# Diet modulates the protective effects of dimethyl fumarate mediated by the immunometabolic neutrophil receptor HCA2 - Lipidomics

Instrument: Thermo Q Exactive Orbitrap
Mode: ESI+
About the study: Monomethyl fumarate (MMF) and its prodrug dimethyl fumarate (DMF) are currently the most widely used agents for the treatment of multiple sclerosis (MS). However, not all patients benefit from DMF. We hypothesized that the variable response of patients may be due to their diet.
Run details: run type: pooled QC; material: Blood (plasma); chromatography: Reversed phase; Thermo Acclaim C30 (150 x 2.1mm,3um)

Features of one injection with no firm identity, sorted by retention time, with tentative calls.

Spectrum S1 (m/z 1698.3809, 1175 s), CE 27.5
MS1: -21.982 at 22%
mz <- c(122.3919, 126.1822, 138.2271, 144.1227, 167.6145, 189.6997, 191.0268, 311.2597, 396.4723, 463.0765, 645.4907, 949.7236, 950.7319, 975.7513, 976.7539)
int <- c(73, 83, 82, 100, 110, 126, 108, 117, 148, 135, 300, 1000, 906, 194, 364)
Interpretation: Best ion formula, uncertain: C110H185O12+. This ion alone may not settle the call. Much of the strong signal is not assigned to this ion.

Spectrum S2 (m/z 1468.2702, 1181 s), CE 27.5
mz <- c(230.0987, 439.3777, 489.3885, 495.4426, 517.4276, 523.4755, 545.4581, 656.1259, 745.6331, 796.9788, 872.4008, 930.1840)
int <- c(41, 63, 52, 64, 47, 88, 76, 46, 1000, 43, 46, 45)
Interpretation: Best ion formula, uncertain: C90H172NaO12+. Much of the strong signal is not assigned to this ion.

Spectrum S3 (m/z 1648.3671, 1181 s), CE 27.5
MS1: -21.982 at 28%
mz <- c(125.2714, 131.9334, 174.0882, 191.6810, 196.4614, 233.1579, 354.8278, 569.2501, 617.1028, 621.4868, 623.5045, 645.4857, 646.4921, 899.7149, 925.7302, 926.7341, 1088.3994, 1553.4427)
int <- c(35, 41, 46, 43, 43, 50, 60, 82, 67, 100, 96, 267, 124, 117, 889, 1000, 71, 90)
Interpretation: Best ion formula, uncertain: C104H184NaO12+. This ion alone may not settle the call. Much of the strong signal is not assigned to this ion.
